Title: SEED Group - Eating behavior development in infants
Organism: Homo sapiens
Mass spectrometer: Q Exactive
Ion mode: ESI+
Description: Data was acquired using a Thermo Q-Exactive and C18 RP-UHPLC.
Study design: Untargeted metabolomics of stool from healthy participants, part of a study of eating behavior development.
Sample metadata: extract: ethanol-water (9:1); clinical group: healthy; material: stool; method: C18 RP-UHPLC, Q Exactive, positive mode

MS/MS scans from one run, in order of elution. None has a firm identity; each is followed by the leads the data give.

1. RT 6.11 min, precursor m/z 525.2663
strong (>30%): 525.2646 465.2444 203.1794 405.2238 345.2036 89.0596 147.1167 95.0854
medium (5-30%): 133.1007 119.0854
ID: Neutral losses: C2H4O2 to 465.2444, C6H12O6 to 345.2036. Fragments with one fitting formula: 147.1167 C11H15+, 119.0854 C9H11+, 95.0854 C7H11+, 89.0596 C4H9O2+. Ranked ion formulas (unconfirmed): C22H41N2O12+, score 0.20.

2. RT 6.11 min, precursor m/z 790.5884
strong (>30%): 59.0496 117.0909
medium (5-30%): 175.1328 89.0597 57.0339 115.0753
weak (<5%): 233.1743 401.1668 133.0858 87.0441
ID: Likely CC(O)COC(C)COC(C)COC(C)COC(C)COC(C)COC(C)COC(C)COC(C)COC(C)COC(C)COC(C)COC(C)CO (C39H80O14, [M+NH4]+). Likely class: Organooxygen compounds.
Annotated peaks: 57.0339 C3H5O+; 59.0496 C3H7O+; 89.0597 C4H9O2+ (piece *COC(C)CO); 115.0753 C6H11O2+; 117.0909 C6H13O2+; 175.1328 C9H19O3+; 233.1743 C12H25O4+; 401.1668 C15H29O12+
Possible structures for C39H80O14 [M+NH4]+ (probability): CC(O)COC(C)COC(C)COC(C)COC(C)COC(C)COC(C)COC(C)COC(C)COC(C)COC(C)COC(C)COC(C)CO, p=77%; other, p=23%

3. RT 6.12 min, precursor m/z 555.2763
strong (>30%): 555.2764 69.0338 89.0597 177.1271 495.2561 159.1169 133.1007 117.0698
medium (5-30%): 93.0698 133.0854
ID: Neutral losses: C2H4O2 to 495.2561. Fragments with one fitting formula: 159.1169 C12H15+, 117.0698 C9H9+, 93.0698 C7H9+, 89.0597 C4H9O2+, 69.0338 C4H5O+. Ranked ion formulas (unconfirmed): C28H43O11+, score 0.12.

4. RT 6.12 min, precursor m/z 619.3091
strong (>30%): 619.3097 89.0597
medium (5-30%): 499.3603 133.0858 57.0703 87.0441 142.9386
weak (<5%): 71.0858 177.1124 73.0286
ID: Fragments with one fitting formula: 89.0597 C4H9O2+, 87.0441 C4H7O2+, 73.0286 C3H5O2+, 71.0858 C5H11+, 57.0703 C4H9+.

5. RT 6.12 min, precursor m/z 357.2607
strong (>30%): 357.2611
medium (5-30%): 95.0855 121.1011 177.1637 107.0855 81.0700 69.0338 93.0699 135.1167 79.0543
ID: [M+Na]+ of C18H38O5; a weak lead is 2-[2-[2-(2-decoxyethoxy)ethoxy]ethoxy]ethanol, CCCCCCCCCCOCCOCCOCCOCCO or something close to it. Likely class: Organooxygen compounds. This ion alone may not settle the call.
Annotated peaks: 69.0338 C4H5O+; 79.0543 C6H7+; 81.0700 C6H9+; 93.0699 C7H9+; 95.0855 C7H11+; 107.0855 C8H11+; 121.1011 C9H13+; 135.1167 C10H15+; 177.1637 C13H21+ (loss of C5H17NaO5); 357.2611 C18H38NaO5+ precursor

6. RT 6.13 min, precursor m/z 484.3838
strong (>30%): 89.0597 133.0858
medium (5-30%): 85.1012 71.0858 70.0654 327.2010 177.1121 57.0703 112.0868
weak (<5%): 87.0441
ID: [M+NH4]+ of C24H50O8; a weak lead is CCCCCCCCCCOCCOCCOCCOCCOCCOCCOCCO or something close to it. Likely class: Organooxygen compounds.
Annotated peaks: 57.0703 C4H9+; 71.0858 C5H11+; 85.1012 C6H13+; 87.0441 C4H7O2+; 89.0597 C4H9O2+; 177.1121 C8H17O4+; 327.2010 C14H31O8+ (loss of C10H23N)
Possible structures for C24H50O8 [M+NH4]+ (probability): CCCCCCCCCCOCCOCCOCCOCCOCCOCCOCCO, p=66%; other, p=34%

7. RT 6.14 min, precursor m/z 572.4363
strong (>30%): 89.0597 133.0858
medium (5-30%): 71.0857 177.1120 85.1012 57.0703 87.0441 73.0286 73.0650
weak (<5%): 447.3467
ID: [M+NH4]+ of C28H58O10; a weak lead is CCCCCCCCCCOCCOCCOCCOCCOCCOCCOCCOCCOCCO or something close to it. Likely class: Organooxygen compounds.
Annotated peaks: 57.0703 C4H9+; 71.0857 C5H11+; 73.0286 C3H5O2+; 73.0650 C4H9O+; 85.1012 C6H13+; 87.0441 C4H7O2+; 89.0597 C4H9O2+; 177.1120 C8H17O4+
Possible structures for C28H58O10 [M+NH4]+ (probability): CCCCCCCCCCOCCOCCOCCOCCOCCOCCOCCOCCOCCO, p=52%; CC(C)CCCCCCCOCCOCCOCCOCCOCCOCCOCCOCCOCCO, p=4%; other, p=44%

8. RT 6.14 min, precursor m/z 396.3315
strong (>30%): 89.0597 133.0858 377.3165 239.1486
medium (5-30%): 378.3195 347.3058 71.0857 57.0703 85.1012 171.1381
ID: Ion formula probably C20H46NO6+.
Annotated peaks: 57.0703 C4H9+; 71.0857 C5H11+; 85.1012 C6H13+; 89.0597 C4H9O2+; 171.1381 C10H19O2+; 239.1486 C10H23O6+ (loss of C10H23N); 378.3195 C20H44NO5+ (loss of H2O)

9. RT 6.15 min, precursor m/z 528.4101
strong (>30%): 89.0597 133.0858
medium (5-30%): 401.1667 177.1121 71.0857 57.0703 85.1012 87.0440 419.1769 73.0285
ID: [M+NH4]+ of C26H54O9; a weak lead is CCCCCCCCCCOCCOCCOCCOCCOCCOCCOCCOCCO or something close to it. Likely class: Organooxygen compounds.
Annotated peaks: 57.0703 C4H9+; 71.0857 C5H11+; 73.0285 C3H5O2+; 85.1012 C6H13+; 87.0440 C4H7O2+; 89.0597 C4H9O2+; 177.1121 C8H17O4+
Possible structures for C26H54O9 [M+NH4]+ (probability): CCCCCCCCCCOCCOCCOCCOCCOCCOCCOCCOCCO, p=68%; other, p=32%

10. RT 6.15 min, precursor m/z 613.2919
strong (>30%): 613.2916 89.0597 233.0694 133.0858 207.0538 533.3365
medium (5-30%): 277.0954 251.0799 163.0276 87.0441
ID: Neutral losses: SO3 to 533.3365. Fragments with one fitting formula: 89.0597 C4H9O2+, 87.0441 C4H7O2+.

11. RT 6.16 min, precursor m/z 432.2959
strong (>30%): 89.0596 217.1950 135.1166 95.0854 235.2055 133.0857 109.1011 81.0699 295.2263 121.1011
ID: Ion C22H42NO7+, likely [M+NH4]+ of C22H38O7; structure open.
Annotated peaks: 81.0699 C6H9+; 89.0596 C4H9O2+; 95.0854 C7H11+; 109.1011 C8H13+; 121.1011 C9H13+; 135.1166 C10H15+; 217.1950 C16H25+; 235.2055 C16H27O+ (loss of C6H15NO6); 295.2263 C18H31O3+ (loss of C4H11NO4)

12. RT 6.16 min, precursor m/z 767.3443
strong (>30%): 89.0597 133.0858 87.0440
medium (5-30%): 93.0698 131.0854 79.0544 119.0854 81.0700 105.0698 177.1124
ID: Ion C36H56NaO16+, likely [M+Na]+ of C36H56O16; structure open. This ion alone may not settle the call.
Annotated peaks: 79.0544 C6H7+; 81.0700 C6H9+; 87.0440 C4H7O2+; 89.0597 C4H9O2+; 93.0698 C7H9+; 105.0698 C8H9+; 119.0854 C9H11+; 131.0854 C10H11+; 177.1124 C8H17O4+

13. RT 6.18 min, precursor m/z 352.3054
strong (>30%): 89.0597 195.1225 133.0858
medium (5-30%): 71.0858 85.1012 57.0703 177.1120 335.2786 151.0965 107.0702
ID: [M+NH4]+ of C18H38O5; a weak lead is 2-[2-[2-(2-decoxyethoxy)ethoxy]ethoxy]ethanol, CCCCCCCCCCOCCOCCOCCOCCO or something close to it. Likely class: Organooxygen compounds.
Annotated peaks: 57.0703 C4H9+; 71.0858 C5H11+; 85.1012 C6H13+; 107.0702 C4H11O3+; 151.0965 C6H15O4+; 195.1225 C8H19O5+ (loss of C10H23N); 335.2786 C18H39O5+ (loss of NH3)
Possible structures for C18H38O5 [M+NH4]+ (probability): 2-[2-[2-(2-decoxyethoxy)ethoxy]ethoxy]ethanol, CCCCCCCCCCOCCOCCOCCOCCO, p=57%; 2-[2-[2-[2-(8-methylnonoxy)ethoxy]ethoxy]ethoxy]ethanol, CC(C)CCCCCCCOCCOCCOCCOCCO, p=8%; other, p=35%

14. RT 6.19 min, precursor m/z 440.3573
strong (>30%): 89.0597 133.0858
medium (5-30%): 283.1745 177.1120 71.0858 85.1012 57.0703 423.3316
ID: [M+NH4]+ of C22H46O7; a weak lead is CCCCCCCCCCOCCOCCOCCOCCOCCOCCO or something close to it. Likely class: Organooxygen compounds.
Annotated peaks: 57.0703 C4H9+; 71.0858 C5H11+; 85.1012 C6H13+; 89.0597 C4H9O2+; 177.1120 C8H17O4+; 283.1745 C12H27O7+ (loss of C10H23N); 423.3316 C22H47O7+ (loss of NH3)
Possible structures for C22H46O7 [M+NH4]+ (probability): CCCCCCCCCCOCCOCCOCCOCCOCCOCCO, p=63%; CC(C)CCCCCCCOCCOCCOCCOCCOCCOCCO, p=6%; other, p=31%

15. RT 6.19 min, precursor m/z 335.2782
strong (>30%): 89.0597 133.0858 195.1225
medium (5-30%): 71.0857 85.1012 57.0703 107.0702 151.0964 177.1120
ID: [M+H]+ of C18H38O5; a weak lead is 2-[2-[2-(2-decoxyethoxy)ethoxy]ethoxy]ethanol, CCCCCCCCCCOCCOCCOCCOCCO or something close to it. Likely class: Organooxygen compounds.
Annotated peaks: 57.0703 C4H9+; 71.0857 C5H11+; 85.1012 C6H13+; 107.0702 C4H11O3+; 151.0964 C6H15O4+ (loss of C12H24O); 195.1225 C8H19O5+ (loss of C10H20)
Possible structures for C18H38O5 [M+H]+ (probability): 2-[2-[2-(2-decoxyethoxy)ethoxy]ethoxy]ethanol, CCCCCCCCCCOCCOCCOCCOCCO, p=70%; other, p=30%

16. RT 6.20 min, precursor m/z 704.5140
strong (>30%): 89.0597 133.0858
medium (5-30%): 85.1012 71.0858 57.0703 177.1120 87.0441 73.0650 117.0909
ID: [M+NH4]+ of C34H70O13; a weak lead is CCCCCCCCCCOCCOCCOCCOCCOCCOCCOCCOCCOCCOCCOCCOCCO or something close to it. Likely class: Organooxygen compounds.
Annotated peaks: 57.0703 C4H9+; 71.0858 C5H11+; 73.0650 C4H9O+; 85.1012 C6H13+; 87.0441 C4H7O2+; 89.0597 C4H9O2+; 117.0909 C6H13O2+; 177.1120 C8H17O4+
Possible structures for C34H70O13 [M+NH4]+ (probability): CCCCCCCCCCOCCOCCOCCOCCOCCOCCOCCOCCOCCOCCOCCOCCO, p=58%; other, p=42%

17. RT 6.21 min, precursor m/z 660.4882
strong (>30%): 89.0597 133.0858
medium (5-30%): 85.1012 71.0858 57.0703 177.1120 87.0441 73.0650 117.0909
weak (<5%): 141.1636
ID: [M+NH4]+ of C32H66O12; a weak lead is CCCCCCCCCCOCCOCCOCCOCCOCCOCCOCCOCCOCCOCCOCCO or something close to it. Likely class: Organooxygen compounds.
Annotated peaks: 57.0703 C4H9+; 71.0858 C5H11+; 73.0650 C4H9O+; 85.1012 C6H13+; 87.0441 C4H7O2+; 89.0597 C4H9O2+; 117.0909 C6H13O2+; 177.1120 C8H17O4+
Possible structures for C32H66O12 [M+NH4]+ (probability): CCCCCCCCCCOCCOCCOCCOCCOCCOCCOCCOCCOCCOCCOCCO, p=61%; other, p=39%

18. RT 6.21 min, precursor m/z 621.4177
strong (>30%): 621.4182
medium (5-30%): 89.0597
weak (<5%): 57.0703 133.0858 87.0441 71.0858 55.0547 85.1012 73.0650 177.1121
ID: [M+Na]+ of C30H62O11; a weak lead is CCCCCCCCCCOCCOCCOCCOCCOCCOCCOCCOCCOCCOCCO or something close to it.
Annotated peaks: 55.0547 C4H7+; 57.0703 C4H9+; 71.0858 C5H11+; 73.0650 C4H9O+; 85.1012 C6H13+; 87.0441 C4H7O2+; 89.0597 C4H9O2+; 177.1121 C8H17O4+; 621.4182 C30H62NaO11+ precursor
Possible structures for C30H62O11 [M+Na]+ (probability): CCCCCCCCCCOCCOCCOCCOCCOCCOCCOCCOCCOCCOCCO, p=57%; other, p=43%

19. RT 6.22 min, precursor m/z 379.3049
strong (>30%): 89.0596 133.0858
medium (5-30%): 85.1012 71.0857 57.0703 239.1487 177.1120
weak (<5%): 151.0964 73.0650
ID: [M+H]+ of C20H42O6; a weak lead is 2-[2-[2-[2-(2-decoxyethoxy)ethoxy]ethoxy]ethoxy]ethanol, CCCCCCCCCCOCCOCCOCCOCCOCCO or something close to it. Likely class: Organooxygen compounds.
Annotated peaks: 57.0703 C4H9+; 71.0857 C5H11+; 85.1012 C6H13+; 89.0596 C4H9O2+; 177.1120 C8H17O4+; 239.1487 C10H23O6+ (loss of C10H20)
Possible structures for C20H42O6 [M+H]+ (probability): 2-[2-[2-[2-(2-decoxyethoxy)ethoxy]ethoxy]ethoxy]ethanol, CCCCCCCCCCOCCOCCOCCOCCOCCO, p=63%; CCCCCCC(C)CCOCCOCCOCCOCCOCCO, p=3%; other, p=34%

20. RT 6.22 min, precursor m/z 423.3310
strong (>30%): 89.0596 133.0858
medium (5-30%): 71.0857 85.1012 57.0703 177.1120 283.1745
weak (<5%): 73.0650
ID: [M+H]+ of C22H46O7; a weak lead is CCCCCCCCCCOCCOCCOCCOCCOCCOCCO or something close to it. Likely class: Organooxygen compounds.
Annotated peaks: 57.0703 C4H9+; 71.0857 C5H11+; 85.1012 C6H13+; 89.0596 C4H9O2+; 177.1120 C8H17O4+; 283.1745 C12H27O7+ (loss of C10H20)
Possible structures for C22H46O7 [M+H]+ (probability): CCCCCCCCCCOCCOCCOCCOCCOCCOCCO, p=60%; other, p=40%

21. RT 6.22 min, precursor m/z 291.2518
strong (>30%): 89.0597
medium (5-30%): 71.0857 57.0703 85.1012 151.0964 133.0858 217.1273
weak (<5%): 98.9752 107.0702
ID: [M+H]+ of C16H34O4; a weak lead is 2-[2-(2-decoxyethoxy)ethoxy]ethanol, CCCCCCCCCCOCCOCCOCCO or something close to it. Likely class: Organooxygen compounds.
Annotated peaks: 57.0703 C4H9+; 71.0857 C5H11+; 85.1012 C6H13+; 107.0702 C4H11O3+ (loss of C12H24O); 151.0964 C6H15O4+ (loss of C10H20)
Possible structures for C16H34O4 [M+H]+ (probability): 2-[2-(2-decoxyethoxy)ethoxy]ethanol, CCCCCCCCCCOCCOCCOCCO, p=54%; 2-[2-(2-decan-2-yloxyethoxy)ethoxy]ethanol, CCCCCCCCC(C)OCCOCCOCCO, p=4%; other, p=42%

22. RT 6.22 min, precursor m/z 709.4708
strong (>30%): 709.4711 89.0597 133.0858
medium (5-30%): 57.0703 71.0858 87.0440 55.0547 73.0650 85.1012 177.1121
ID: Ion C34H70NaO13+, likely [M+Na]+ of C34H70O13; structure open. Likely class: Organooxygen compounds. This ion alone may not settle the call.
Annotated peaks: 55.0547 C4H7+; 57.0703 C4H9+; 71.0858 C5H11+; 73.0650 C4H9O+; 85.1012 C6H13+; 87.0440 C4H7O2+; 89.0597 C4H9O2+; 177.1121 C8H17O4+; 709.4711 C34H70NaO13+ precursor

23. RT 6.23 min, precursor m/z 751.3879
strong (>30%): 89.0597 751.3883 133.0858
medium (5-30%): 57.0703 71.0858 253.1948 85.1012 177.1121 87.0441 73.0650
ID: Ranked ion formulas (unconfirmed): C39H59O14+, score 0.69. If right, neutral C39H58O14, [M+H]+. If C39H59O14+: fragment formulas: 253.1948 C19H25+, 177.1121 C8H17O4+, 89.0597 C4H9O2+, 87.0441 C4H7O2+, 85.1012 C6H13+, 73.0650 C4H9O+, 71.0858 C5H11+, 57.0703 C4H9+.

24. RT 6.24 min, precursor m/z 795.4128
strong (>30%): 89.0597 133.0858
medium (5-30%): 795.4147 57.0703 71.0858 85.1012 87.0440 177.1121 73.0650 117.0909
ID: Fragments with one fitting formula: 89.0597 C4H9O2+, 87.0440 C4H7O2+, 85.1012 C6H13+, 73.0650 C4H9O+, 71.0858 C5H11+, 57.0703 C4H9+.

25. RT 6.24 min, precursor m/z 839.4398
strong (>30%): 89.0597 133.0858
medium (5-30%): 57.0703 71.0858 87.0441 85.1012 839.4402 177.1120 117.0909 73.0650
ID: Fragments with one fitting formula: 89.0597 C4H9O2+, 87.0441 C4H7O2+, 85.1012 C6H13+, 73.0650 C4H9O+, 71.0858 C5H11+, 57.0703 C4H9+.

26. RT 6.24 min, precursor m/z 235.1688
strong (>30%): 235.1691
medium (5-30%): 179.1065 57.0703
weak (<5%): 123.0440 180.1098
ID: Likely 3,5-Ditert-butyl-4-hydroxybenzaldehyde, CC(C)(C)c1cc(C=O)cc(C(C)(C)C)c1O (C15H22O2, [M+H]+).
Annotated peaks: 57.0703 C4H9+ (piece *C(C)(C)C); 123.0440 C7H7O2+ (loss of C8H16); 179.1065 C11H15O2+ (piece *c1cc(C=O)cc(C(C)(C)C)c1O); 235.1691 C15H23O2+ precursor
Possible structures for C15H22O2 [M+H]+ (probability): 3,5-Ditert-butyl-4-hydroxybenzaldehyde, CC(C)(C)c1cc(C=O)cc(C(C)(C)C)c1O, p=88%; 3,5-Di-tert-butylsalicylaldehyde, CC(C)(C)c1cc(C=O)c(O)c(C(C)(C)C)c1, p=6%; other, p=6%

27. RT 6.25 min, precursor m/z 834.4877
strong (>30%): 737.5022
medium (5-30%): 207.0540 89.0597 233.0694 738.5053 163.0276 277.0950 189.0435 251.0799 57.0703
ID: Fragments with one fitting formula: 89.0597 C4H9O2+, 57.0703 C4H9+.

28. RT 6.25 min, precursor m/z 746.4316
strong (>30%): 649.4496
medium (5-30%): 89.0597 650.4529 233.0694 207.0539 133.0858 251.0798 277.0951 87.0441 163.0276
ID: Fragments with one fitting formula: 89.0597 C4H9O2+, 87.0441 C4H7O2+.

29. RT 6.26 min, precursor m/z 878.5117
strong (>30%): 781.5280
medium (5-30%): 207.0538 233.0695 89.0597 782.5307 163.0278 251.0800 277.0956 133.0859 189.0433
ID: Fragments with one fitting formula: 89.0597 C4H9O2+.

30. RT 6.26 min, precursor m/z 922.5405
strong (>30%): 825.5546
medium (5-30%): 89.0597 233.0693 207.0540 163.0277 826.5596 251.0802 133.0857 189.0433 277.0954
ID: Ion formula probably C40H85NNaO18S+. This ion alone may not settle the call.
Annotated peaks: 89.0597 C4H9O2+; 825.5546 C40H82NaO15+ (loss of H3NO3S)

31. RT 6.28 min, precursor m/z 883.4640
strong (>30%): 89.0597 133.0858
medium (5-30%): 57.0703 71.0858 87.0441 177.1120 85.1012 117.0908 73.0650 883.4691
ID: Fragments with one fitting formula: 89.0597 C4H9O2+, 87.0441 C4H7O2+, 85.1012 C6H13+, 73.0650 C4H9O+, 71.0858 C5H11+, 57.0703 C4H9+.

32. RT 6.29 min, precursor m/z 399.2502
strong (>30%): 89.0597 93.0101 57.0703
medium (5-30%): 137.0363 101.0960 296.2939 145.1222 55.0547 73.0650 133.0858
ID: Ion formula probably C18H40O7P+.
Annotated peaks: 55.0547 C4H7+; 57.0703 C4H9+; 73.0650 C4H9O+; 89.0597 C4H9O2+; 101.0960 C6H13O+; 137.0363 C4H10O3P+; 145.1222 C8H17O2+
Possible structures for C18H39O7P [M+H]+ (probability): CCCCOCCOP(OCCOCCCC)OCCOCCCCO (in silico), p=9%; 2-[2-(2-dodecoxyethoxy)ethoxy]ethyl dihydrogen phosphate, CCCCCCCCCCCCOCCOCCOCCOP(=O)(O)O, p=8%; Tri(butoxyethyl)phosphate, CCCCOCCOP(=O)(OCCOCCCC)OCCOCCCC, p=3%; other, p=80%

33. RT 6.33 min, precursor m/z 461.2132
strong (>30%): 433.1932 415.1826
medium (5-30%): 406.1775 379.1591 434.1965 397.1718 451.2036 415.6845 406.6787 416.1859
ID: Unassigned.

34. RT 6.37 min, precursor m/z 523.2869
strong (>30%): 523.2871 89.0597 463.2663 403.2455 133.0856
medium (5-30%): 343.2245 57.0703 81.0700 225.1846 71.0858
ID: Ion C26H44NaO9+, likely [M+Na]+ of C26H44O9; structure open.
Annotated peaks: 57.0703 C4H9+; 71.0858 C5H11+; 81.0700 C6H9+; 89.0597 C4H9O2+; 225.1846 C14H25O2+; 343.2245 C20H32NaO3+ (loss of C6H12O6); 463.2663 C24H40NaO7+ (loss of C2H4O2); 523.2871 C26H44NaO9+ precursor
